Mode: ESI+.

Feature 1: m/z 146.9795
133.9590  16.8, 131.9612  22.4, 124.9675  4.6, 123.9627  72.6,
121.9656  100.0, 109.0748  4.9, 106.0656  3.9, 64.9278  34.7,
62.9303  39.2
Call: Reads as inorganic or metal-containing ion. Estimated probability 0.80. Eluted at 13.1 min.

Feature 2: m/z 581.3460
581.3455  83.8 = C33H50NaO7+ precursor, 536.3107  23.0, 535.3054  53.8, 517.2897  12.0,
509.3588  28.1, 464.3229  49.9, 463.3181  100.0, 445.2193  62.1,
427.2087  13.8, 401.2316  36.5 = C24H33O5+, 400.1796  17.1, 399.1783  71.6,
383.2515  12.3 = C23H36NaO3+, 383.2176  15.7, 375.1429  10.9 = C20H23O7+, 373.2306  11.9 = C21H34NaO4+,
337.1797  13.8 = C22H25O3+, 327.1922  24.0, 315.1604  16.0, 315.1189  12.0,
221.0786  18.0, 195.0974  21.4 = C9H16NaO3+
Call: Ion formula probably C33H50NaO7+. Estimated probability 0.51. Eluted at 9.0 min.

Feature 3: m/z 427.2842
304.1613  4.1, 303.1584  23.0 = C18H23O4+, 301.1435  6.8 = C18H21O4+, 248.0995  16.7,
247.0957  100.0 = C14H15O4+, 245.0797  2.0, 235.0963  2.9, 231.0631  2.0,
229.0854  11.8 = C14H13O3+, 195.0278  11.1, 177.0181  15.4 = C9H5O4+
Call: Likely formula C27H38O4 ([M+H]+, ion C27H39O4+). Estimated probability 0.72. Eluted at 9.1 min.

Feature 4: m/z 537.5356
537.5383  4.5 = C34H69N2O2+ precursor, 535.3272  2.1, 300.3091  4.0, 299.3051  26.3 = C18H39N2O+,
284.2855  2.9, 283.2828  15.2, 282.2784  100.0 = C18H36NO+, 281.2949  15.0 = C18H37N2+
Call: [M+H]+ of C34H68N2O2; a weak lead is N-[2-(hexadecanoylamino)ethyl]hexadecanamide, CCCCCCCCCCCCCCCC(=O)NCCNC(=O)CCCCCCCCCCCCCCC or something close to it. Class: Fatty Acyls. Estimated probability 0.68. Eluted at 12.0 min.
Ranked candidates for C34H68N2O2 [M+H]+: N-[2-(hexadecanoylamino)ethyl]hexadecanamide, CCCCCCCCCCCCCCCC(=O)NCCNC(=O)CCCCCCCCCCCCCCC (0.68); none of these (0.32)

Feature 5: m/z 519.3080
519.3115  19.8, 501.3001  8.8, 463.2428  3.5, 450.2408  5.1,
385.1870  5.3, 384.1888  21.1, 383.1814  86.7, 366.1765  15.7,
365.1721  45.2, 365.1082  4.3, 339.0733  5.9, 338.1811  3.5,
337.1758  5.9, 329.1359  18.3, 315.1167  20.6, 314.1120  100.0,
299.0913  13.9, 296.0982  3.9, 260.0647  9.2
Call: Formula candidates: C28H43N2O7+ (score 0.42, explains 84%); C31H44NaO5+ (score 0.08, explains 83%). Eluted at 9.8 min.

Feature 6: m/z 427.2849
305.1383  2.6, 304.1612  3.4, 303.1595  20.8 = C18H23O4+, 301.1451  5.6,
289.1439  4.2 = C17H21O4+, 249.0999  3.2, 248.0998  14.8, 247.0960  100.0 = C14H15O4+,
245.0802  7.4 = C14H13O4+, 239.0917  2.9, 235.0945  2.8, 233.0874  2.1,
229.0846  11.0 = C14H13O3+, 195.0287  14.7, 177.0173  14.6 = C9H5O4+
Call: Likely formula C27H38O4 ([M+H]+, ion C27H39O4+). Estimated probability 0.72. Eluted at 9.1 min.

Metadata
Source given for the study: food metagenome
Instrument: maXis
Study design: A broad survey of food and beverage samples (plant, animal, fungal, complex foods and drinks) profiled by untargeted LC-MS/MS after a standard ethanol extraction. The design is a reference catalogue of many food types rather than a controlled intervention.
Run details: material: Grain_mixtures_zoo_foods_other_plant; method: C18 reverse phase UHPLC, ESI positive, Bruker maXis impact HD; extract: ethanol-water (19:1); food category: food_source_plant; setting: solid material, frozen
Title: GFOP - Food - Beverage - Data set 1
Tags: GFOP, Food, Beverage, FoodOmics, untargeted metabolomics
